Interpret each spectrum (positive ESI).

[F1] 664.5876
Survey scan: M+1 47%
- pk 107.082 0.03
- pk 109.102 0.06 = C8H13+
- pk 111.111 0.02
- pk 121.099 0.09
- pk 150.141 0.04
- pk 161.132 0.02
- pk 245.228 0.02
- pk 263.237 0.03
- pk 289.285 0.03
- pk 337.277 0.24 = C24H35N+•
- pk 338.278 0.03
- pk 339.283 0.04
- pk 365.314 0.02
- pk 367.318 0.21
- pk 368.321 0.09
- pk 629.546 1.00 = C41H73O4+ (loss of H2O + NH3)
- pk 630.550 0.57
- pk 631.552 0.11
- pk 631.580 0.07
- pk 632.564 0.05 = C40H74NO4+ (loss of CH4O)
-> Ion formula C41H78NO5+; adduct and structure open. Class: Glycerolipids. This scan alone may not settle the call. Retention 5.9 min. Energy setting: 20.

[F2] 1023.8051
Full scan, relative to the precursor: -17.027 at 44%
- pk 107.079 0.02
- pk 264.253 0.06
- pk 306.262 0.04 = C16H36NO4+
- pk 306.281 0.18 = C20H36NO+
- pk 307.292 0.03
- pk 308.280 0.35
- pk 308.297 0.64
- pk 309.297 0.19
- pk 601.492 0.30
- pk 601.515 1.00 = C34H69N2O6+
- pk 602.516 0.42
- pk 603.497 0.10
- pk 603.528 0.22
- pk 603.888 0.07
- pk 604.521 0.04
- pk 604.547 0.08
- pk 642.969 0.03
- pk 1006.772 0.03
- pk 1007.776 0.02
-> [M+NH4]+ of C59H108NO9P; a weak lead is CCCCC=CCCCCCCCC(=O)OC(COC(=O)CCCCCCCCCCCC=CCC=CCCCCC)COP(=O)(O)OCCNC(=O)CCCCCCCC=CCCCCCCCC or something close to it. Retention 6.2 min. Energy setting: 20.

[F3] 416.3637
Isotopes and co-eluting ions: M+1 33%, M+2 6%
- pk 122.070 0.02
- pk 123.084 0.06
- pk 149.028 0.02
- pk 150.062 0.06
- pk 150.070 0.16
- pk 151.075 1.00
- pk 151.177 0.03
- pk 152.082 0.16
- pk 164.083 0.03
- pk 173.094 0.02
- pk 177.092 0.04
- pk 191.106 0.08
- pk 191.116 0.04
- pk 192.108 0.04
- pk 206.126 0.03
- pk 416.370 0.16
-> Ranked ion formulas (unconfirmed): C24H51NO2P+ (score 0.15, explains 46%). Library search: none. Retention 4.3 min. Energy setting: 20.

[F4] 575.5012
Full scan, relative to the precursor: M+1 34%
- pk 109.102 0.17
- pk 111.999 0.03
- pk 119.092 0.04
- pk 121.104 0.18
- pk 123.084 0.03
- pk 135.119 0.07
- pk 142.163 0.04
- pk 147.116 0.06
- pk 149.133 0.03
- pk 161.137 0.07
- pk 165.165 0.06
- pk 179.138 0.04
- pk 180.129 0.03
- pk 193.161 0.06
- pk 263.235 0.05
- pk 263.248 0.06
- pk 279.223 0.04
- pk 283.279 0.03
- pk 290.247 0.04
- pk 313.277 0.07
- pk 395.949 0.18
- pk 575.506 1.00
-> Tentative composition C37H67O4+. Retention 5.3 min. Energy setting: 20.

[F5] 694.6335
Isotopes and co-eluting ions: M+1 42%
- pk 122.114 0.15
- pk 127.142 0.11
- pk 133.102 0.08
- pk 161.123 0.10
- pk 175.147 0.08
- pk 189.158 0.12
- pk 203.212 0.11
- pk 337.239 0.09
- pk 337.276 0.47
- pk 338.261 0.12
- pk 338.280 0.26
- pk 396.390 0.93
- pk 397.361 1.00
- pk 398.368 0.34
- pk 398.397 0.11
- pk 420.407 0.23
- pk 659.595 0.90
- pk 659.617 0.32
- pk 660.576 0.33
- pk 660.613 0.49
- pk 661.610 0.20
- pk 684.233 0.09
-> Tentative composition C43H84NO5+. Some main peaks are unassigned, so the spectrum may be mixed. Retention 6.8 min. Energy setting: 20.

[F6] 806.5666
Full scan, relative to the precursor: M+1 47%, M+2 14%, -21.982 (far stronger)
- pk 121.052 0.03
- pk 146.982 0.48 = C2H5NaO4P+
- pk 151.150 0.03
- pk 263.236 0.02
- pk 265.250 0.04 = C16H34NaO+
- pk 324.709 0.02
- pk 468.268 0.03
- pk 503.309 0.02
- pk 524.347 0.04
- pk 601.516 0.27
- pk 602.438 0.31
- pk 602.502 0.04
- pk 602.529 0.07
- pk 621.478 0.03
- pk 623.504 0.86
- pk 624.505 0.21
- pk 625.497 0.09
- pk 625.546 0.09
- pk 747.488 1.00
- pk 748.471 0.07
- pk 748.521 0.08 = C41H76NNaO7P+ (loss of C3H6O)
- pk 749.508 0.15 = C41H75NaO8P+ (loss of C3H7N)
-> Tentative composition C44H82NNaO8P+. Class: Glycerophospholipids. Retention 4.3 min. Energy setting: 20.

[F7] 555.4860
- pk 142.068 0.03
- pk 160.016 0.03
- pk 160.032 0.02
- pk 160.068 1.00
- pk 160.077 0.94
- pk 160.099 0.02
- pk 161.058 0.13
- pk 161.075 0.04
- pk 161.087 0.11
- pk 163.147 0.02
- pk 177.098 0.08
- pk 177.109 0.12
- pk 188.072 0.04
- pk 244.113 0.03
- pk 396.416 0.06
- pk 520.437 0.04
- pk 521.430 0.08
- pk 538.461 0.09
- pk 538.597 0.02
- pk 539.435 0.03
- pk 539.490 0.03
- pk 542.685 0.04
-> Tentative composition C36H63N2O2+. Some main peaks are unassigned, so the spectrum may be mixed. Retention 4.5 min. Energy setting: 20.

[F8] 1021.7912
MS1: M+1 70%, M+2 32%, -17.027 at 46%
- pk 121.104 0.03
- pk 301.749 0.13
- pk 306.276 1.00
- pk 306.850 0.03
- pk 307.276 0.13
- pk 308.292 0.79
- pk 309.292 0.05 = C19H37N2O+
- pk 309.308 0.03
- pk 599.376 0.03
- pk 599.475 0.12
- pk 599.507 0.70
- pk 600.482 0.06
- pk 600.513 0.16
- pk 601.439 0.03
- pk 601.518 0.87
- pk 602.507 0.17
- pk 602.532 0.21 = C35H72NO6+
- pk 603.522 0.16
- pk 610.273 0.02
- pk 1005.775 0.03
- pk 1006.724 0.03
- pk 1006.793 0.02
-> C59H110N2O9P+; most likely C59H106NO9P as [M+NH4]+. No structure assigned. Retention 6.0 min. Energy setting: 20.
Possible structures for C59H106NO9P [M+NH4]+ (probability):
- CCCCCC=CCC=CCCCCCCCC(=O)NCCOP(=O)(O)OCC(COC(=O)CCCCCCCC=CCCCCCCCC)OC(=O)CCCCCCCC=CCC=CCCCCC: 18%
- none of these: 82%

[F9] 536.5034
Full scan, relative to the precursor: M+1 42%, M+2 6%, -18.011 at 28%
- pk 119.082 0.02
- pk 250.250 0.06
- pk 256.254 0.03
- pk 256.269 0.02
- pk 262.252 1.00 = C18H32N+
- pk 263.257 0.18
- pk 264.263 0.02
- pk 280.260 0.16
- pk 280.276 0.04
- pk 488.469 0.03
- pk 518.499 0.05
- pk 519.477 0.05 = C34H63O3+ (loss of NH3)
-> Tentatively the lipid Cer 34:2;O2 (C34H65NO3, [M+H]+). This scan alone may not settle the call. Retention 4.4 min. Energy setting: 20.

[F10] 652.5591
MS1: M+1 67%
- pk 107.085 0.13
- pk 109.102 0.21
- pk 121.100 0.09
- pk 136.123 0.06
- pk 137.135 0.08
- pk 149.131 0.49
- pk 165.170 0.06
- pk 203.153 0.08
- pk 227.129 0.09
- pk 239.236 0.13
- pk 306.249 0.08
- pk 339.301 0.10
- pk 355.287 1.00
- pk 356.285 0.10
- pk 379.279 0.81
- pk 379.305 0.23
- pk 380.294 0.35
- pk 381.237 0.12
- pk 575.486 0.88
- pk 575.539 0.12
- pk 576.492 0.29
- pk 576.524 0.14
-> Small ions: 109.102 C8H13+, 107.085 C8H11+. No formula scored well. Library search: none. Retention 5.7 min. Energy setting: 20.

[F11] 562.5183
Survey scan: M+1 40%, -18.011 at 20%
- pk 100.077 0.02
- pk 105.071 0.03
- pk 135.116 0.04
- pk 221.213 0.06
- pk 245.223 0.03
- pk 250.260 0.07
- pk 262.252 1.00 = C18H32N+
- pk 263.255 0.14
- pk 263.274 0.05 = C19H35+
- pk 264.265 0.03
- pk 280.266 0.15
- pk 526.472 0.03
- pk 544.501 0.06
- pk 545.516 0.05
-> C36H68NO3+; most likely C36H67NO3 as [M+H]+. No structure assigned. This scan alone may not settle the call. Retention 4.5 min. Energy setting: 20.

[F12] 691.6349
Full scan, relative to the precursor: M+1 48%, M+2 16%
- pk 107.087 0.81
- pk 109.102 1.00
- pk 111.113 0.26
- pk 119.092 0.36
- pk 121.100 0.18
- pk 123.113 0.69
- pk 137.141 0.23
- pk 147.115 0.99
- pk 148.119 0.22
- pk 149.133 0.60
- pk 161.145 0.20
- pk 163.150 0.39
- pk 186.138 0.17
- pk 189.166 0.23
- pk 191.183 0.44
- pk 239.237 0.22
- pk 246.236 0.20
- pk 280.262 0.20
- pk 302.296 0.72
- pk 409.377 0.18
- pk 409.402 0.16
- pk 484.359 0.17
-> Small ions: 149.133 C11H17+, 109.102 C8H13+. No formula scored well. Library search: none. Retention 7.1 min. Energy setting: 20.

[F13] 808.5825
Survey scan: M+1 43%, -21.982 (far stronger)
- pk 121.104 0.04
- pk 135.117 0.02 = C10H15+
- pk 146.982 0.33 = C2H5NaO4P+
- pk 177.167 0.01
- pk 184.075 0.02 = C12H10NO+
- pk 379.252 0.02
- pk 394.071 0.02
- pk 504.189 0.02
- pk 517.340 0.03 = C29H51NaO4P+
- pk 531.400 0.02
- pk 603.515 0.19 = C42H67O2+
- pk 604.570 0.02
- pk 625.429 0.02
- pk 625.478 0.04
- pk 625.519 0.33
- pk 626.514 0.24
- pk 627.521 0.04
- pk 627.545 0.03
- pk 638.911 0.02
- pk 749.514 0.46 = C41H75NaO8P+ (loss of C3H9N)
- pk 750.516 0.12
- pk 808.585 1.00 = C44H84NNaO8P+ precursor
-> Ion formula C44H84NNaO8P+; adduct and structure open. Retention 4.5 min. Energy setting: 20.

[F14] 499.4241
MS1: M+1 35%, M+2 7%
- pk 132.081 0.03
- pk 160.076 1.00 = C10H10NO+
- pk 161.082 0.07
- pk 177.104 0.05
- pk 366.382 0.04
- pk 481.408 0.02
- pk 482.397 0.05 = C32H52NO2+ (loss of NH3)
- pk 499.430 0.04 = C32H55N2O2+ precursor
-> [M+H]+ of C32H54N2O2; probably N-behenoyl-5-hydroxytryptamide, CCCCCCCCCCCCCCCCCCCCCC(=O)NCCc1c[nH]c2ccc(O)cc12 or a near isomer. Class: Indoles and derivatives. Retention 3.7 min. Energy setting: 20.
Possible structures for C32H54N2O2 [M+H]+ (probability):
- N-behenoyl-5-hydroxytryptamide, CCCCCCCCCCCCCCCCCCCCCC(=O)NCCc1c[nH]c2ccc(O)cc12: 89%
- none of these: 11%

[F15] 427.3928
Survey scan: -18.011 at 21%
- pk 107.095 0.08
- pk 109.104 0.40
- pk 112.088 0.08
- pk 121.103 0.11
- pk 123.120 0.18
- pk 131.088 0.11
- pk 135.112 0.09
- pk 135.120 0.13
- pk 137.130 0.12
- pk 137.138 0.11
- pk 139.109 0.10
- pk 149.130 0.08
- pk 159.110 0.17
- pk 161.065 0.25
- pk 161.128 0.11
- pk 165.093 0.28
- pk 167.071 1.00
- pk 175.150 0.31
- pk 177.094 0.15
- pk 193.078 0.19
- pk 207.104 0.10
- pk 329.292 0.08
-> Tentative composition C30H51O+. Some main peaks are unassigned, so the spectrum may be mixed. Retention 3.8 min. Energy setting: 20.

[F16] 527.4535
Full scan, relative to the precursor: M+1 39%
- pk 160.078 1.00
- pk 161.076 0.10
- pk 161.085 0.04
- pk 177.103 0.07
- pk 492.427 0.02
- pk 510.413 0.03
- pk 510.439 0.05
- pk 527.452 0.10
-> Tentative composition C34H59N2O2+. This scan alone may not settle the call. Some main peaks are unassigned, so the spectrum may be mixed. Retention 4.0 min. Energy setting: 20.

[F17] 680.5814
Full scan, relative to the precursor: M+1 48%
- pk 109.101 0.04 = C8H13+
- pk 121.099 0.04
- pk 135.119 0.03
- pk 247.242 0.05 = C18H31+
- pk 265.245 0.09
- pk 265.258 0.03
- pk 381.255 0.05
- pk 381.298 1.00 = C23H41O4+
- pk 382.301 0.27
- pk 383.296 0.02
- pk 448.241 0.03
- pk 603.531 0.13 = C39H71O4+ (loss of C2H7NO2)
- pk 604.545 0.05
- pk 605.508 0.05
-> Tentative composition C41H78NO6+. Retention 6.1 min. Energy setting: 20.

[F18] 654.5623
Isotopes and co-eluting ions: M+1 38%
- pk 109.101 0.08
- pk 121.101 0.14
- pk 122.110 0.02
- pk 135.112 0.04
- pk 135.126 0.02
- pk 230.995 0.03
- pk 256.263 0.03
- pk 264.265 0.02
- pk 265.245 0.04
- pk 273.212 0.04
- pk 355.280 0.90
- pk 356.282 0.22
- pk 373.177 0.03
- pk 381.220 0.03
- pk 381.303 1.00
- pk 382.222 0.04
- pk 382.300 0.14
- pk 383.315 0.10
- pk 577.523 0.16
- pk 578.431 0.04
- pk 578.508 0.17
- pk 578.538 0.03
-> Tentative composition C39H76NO6+. This scan alone may not settle the call. Retention 6.0 min. Energy setting: 20.

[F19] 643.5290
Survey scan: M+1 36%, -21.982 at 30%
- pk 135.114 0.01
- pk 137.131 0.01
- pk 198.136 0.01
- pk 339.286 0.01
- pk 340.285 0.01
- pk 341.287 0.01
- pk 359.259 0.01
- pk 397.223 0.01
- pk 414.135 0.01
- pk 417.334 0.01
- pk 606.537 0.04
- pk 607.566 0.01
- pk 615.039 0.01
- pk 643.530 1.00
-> Ion formula C39H72NaO5+; adduct and structure open. Another ion of the same compound would help confirm this. Retention 5.7 min. Energy setting: 20.

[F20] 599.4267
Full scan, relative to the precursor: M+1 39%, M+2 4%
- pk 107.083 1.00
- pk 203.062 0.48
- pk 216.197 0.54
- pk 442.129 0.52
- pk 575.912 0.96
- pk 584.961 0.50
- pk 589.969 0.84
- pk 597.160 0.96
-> Ion formula C35H60NaO6+; adduct and structure open. Another ion of the same compound would help confirm this. Retention 3.5 min. Energy setting: 20.

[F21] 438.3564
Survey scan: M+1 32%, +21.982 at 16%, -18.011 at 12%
- pk 121.062 0.06
- pk 121.068 0.20
- pk 129.056 0.04
- pk 138.091 1.00 = C8H12NO+
- pk 139.097 0.07
- pk 156.101 0.18 = C8H14NO2+
- pk 172.112 0.04
- pk 194.854 0.02
- pk 295.289 0.02
-> Tentative composition C26H48NO4+. This scan alone may not settle the call. Retention 2.9 min. Energy setting: 20.

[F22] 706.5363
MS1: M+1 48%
- pk 109.096 0.04
- pk 121.101 0.03
- pk 123.120 0.04
- pk 135.116 0.02
- pk 265.253 0.04
- pk 577.352 0.05
- pk 577.517 1.00 = C37H69O4+
- pk 578.521 0.58
- pk 579.520 0.05
-> [M+NH4]+ of C38H73O8P; probably CCCCCCCCC=CCCCCCCCC(=O)OC(COC(=O)CCCCCCCCCCCCCCC)COP(=O)(O)OC or a near isomer. Retention 4.4 min. Energy setting: 20.
Possible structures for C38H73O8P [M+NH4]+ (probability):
- CCCCCCCCC=CCCCCCCCC(=O)OC(COC(=O)CCCCCCCCCCCCCCC)COP(=O)(O)OC: 73%
- none of these: 27%

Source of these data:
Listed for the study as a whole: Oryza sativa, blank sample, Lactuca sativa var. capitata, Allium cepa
Acquired on: Waters Xevo G2 Q-Tof
Sample: tissue: seed; organism: Fagopyrum esculentum; cultivar: Shinsyu oosoba
Study: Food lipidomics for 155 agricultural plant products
